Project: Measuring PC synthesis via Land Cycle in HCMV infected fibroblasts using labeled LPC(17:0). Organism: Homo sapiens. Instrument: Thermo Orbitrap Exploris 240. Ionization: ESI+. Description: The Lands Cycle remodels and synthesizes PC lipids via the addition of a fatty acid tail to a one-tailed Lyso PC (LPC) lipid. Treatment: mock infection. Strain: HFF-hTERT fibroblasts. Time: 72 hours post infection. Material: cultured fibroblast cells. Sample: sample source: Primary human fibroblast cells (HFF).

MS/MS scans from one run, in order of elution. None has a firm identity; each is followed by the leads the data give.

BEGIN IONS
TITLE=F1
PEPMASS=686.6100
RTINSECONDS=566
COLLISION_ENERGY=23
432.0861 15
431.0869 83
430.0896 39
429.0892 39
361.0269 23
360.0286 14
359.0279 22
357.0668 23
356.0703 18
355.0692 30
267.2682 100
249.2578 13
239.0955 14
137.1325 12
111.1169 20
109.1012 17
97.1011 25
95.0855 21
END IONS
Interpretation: No confident match or formula. The spectrum may be mixed.

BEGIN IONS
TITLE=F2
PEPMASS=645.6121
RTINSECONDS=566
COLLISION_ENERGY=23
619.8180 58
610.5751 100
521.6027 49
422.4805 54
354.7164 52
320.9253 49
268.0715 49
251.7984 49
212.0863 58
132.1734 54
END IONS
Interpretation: Reads as inorganic or metal-containing ion. Confidence 0.65.

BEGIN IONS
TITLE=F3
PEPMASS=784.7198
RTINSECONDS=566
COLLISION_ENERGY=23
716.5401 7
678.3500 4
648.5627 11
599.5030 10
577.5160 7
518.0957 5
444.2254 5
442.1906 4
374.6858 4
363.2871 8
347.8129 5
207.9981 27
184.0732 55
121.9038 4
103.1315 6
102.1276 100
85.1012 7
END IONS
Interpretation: No confident match or formula.

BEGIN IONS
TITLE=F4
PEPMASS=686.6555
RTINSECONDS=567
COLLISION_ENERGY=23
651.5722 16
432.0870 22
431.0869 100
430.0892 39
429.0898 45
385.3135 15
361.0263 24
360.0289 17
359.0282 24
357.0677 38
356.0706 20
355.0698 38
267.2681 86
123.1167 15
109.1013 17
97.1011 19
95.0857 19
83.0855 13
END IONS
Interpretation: No annotation. The spectrum may be mixed.

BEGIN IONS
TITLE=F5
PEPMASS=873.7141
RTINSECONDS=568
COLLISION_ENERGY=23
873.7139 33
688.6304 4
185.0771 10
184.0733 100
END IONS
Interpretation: Lipid PC 42:1 (C50H98NO8P, [M+H]+); chains and positions are not fixed. The selected precursor is its M+1 isotope peak. Confidence 0.93.

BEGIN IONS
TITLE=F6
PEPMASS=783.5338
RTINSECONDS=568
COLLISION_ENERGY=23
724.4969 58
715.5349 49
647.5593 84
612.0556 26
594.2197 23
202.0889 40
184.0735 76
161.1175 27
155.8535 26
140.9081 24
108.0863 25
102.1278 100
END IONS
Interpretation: Unknown.

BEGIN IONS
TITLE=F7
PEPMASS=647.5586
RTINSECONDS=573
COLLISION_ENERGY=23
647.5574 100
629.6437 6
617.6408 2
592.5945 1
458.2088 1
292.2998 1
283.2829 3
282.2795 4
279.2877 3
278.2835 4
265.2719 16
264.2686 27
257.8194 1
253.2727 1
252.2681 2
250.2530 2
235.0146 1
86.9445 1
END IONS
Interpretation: Best ion formula, uncertain: C39H76NaO5+. Another ion of the same compound would help confirm this.

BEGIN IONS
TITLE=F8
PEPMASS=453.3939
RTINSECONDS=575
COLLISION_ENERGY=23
453.3935 100 C28H53O4+ precursor
431.9899 2
273.8324 2
202.2044 2
192.8371 2
183.1743 4 C12H23O+
155.1429 5 C10H19O+
139.0606 2
127.1117 4 C8H15O+
95.0855 3 C7H11+
85.1013 2 C6H13+
81.0699 6 C6H9+
74.9723 2
59.9304 2
57.0716 2
57.0699 4 C4H9+
END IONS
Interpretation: Best ion formula, uncertain: C28H53O4+. Confidence 0.79.
Ranked candidates for C28H52O4 [M+H]+: CC(C)CCCCCCCCOC(=O)C1CCCCC1C(=O)OCCCCCCC(C)C: 5% | CC(C)CCCCCCCCCOC(=O)C1CCCCC1C(=O)OCCCCCC(C)C: 4% | bis(3,7-dimethyloctyl) cyclohexane-1,2-dicarboxylate, CC(C)CCCC(C)CCOC(=O)C1CCCCC1C(=O)OCCC(C)CCCC(C)C: 3% | other: 88%
